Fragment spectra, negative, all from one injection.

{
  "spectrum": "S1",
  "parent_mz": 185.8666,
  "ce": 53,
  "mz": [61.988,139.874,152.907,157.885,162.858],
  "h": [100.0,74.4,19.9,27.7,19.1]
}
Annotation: Reads as inorganic or metal-containing ion. Observed at 28.7 min.

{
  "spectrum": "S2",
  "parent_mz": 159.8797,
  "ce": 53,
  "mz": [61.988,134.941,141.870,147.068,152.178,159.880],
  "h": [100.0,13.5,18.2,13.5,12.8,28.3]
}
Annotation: Losses from the precursor: H2O to 141.870. Observed at 15.1 min.

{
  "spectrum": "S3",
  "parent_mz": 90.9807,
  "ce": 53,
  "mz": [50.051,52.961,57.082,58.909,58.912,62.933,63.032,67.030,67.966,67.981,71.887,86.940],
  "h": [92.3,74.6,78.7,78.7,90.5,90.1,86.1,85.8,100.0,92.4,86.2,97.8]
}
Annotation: Reads as inorganic or metal-containing ion. The spectrum may be mixed. Observed at 24.0 min.

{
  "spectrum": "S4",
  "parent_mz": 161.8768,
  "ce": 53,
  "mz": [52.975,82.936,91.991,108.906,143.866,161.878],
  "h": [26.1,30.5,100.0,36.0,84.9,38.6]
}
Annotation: Reads as inorganic or metal-containing ion. Observed at 14.9 min.

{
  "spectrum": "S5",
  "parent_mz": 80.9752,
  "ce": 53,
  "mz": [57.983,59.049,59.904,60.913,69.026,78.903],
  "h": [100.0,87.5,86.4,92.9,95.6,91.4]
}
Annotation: Reads as inorganic or metal-containing ion. Observed at 25.8 min.

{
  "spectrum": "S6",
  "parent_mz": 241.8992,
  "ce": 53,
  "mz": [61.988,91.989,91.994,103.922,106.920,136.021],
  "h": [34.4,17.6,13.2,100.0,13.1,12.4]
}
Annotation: Reads as inorganic or metal-containing ion. A better scan would help confirm this. Observed at 14.3 min.

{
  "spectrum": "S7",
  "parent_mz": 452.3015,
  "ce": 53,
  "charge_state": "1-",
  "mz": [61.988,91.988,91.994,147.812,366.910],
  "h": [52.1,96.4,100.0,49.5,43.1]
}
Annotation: Ion formula probably C25H42NO6-. Some main peaks are unassigned, so the spectrum may be mixed. Observed at 16.6 min.

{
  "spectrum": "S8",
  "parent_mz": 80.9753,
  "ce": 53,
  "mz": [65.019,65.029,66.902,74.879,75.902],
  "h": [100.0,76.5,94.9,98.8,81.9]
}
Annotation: Reads as inorganic or metal-containing ion. Observed at 30.3 min.

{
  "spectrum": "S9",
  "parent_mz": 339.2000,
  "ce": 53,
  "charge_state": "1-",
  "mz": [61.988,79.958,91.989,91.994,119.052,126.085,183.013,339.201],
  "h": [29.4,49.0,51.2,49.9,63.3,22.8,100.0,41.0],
  "ion": ["","","","","","","C8H7O3S-","C19H31O3S- (precursor)"]
}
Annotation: Ion formula probably C19H31O3S-. Observed at 30.9 min.

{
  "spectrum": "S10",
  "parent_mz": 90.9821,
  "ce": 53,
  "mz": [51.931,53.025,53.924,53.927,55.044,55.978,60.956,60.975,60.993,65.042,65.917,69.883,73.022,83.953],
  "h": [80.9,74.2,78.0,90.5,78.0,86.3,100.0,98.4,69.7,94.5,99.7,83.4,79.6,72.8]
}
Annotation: Reads as inorganic or metal-containing ion. The spectrum may be mixed. Observed at 17.5 min.

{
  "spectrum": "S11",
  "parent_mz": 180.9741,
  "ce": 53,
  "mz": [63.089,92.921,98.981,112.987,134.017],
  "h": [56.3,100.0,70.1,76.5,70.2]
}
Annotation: Reads as inorganic or metal-containing ion. Observed at 14.5 min.

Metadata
Mass spectrometer: Thermo Q Exactive Orbitrap
Run type: blank
Study: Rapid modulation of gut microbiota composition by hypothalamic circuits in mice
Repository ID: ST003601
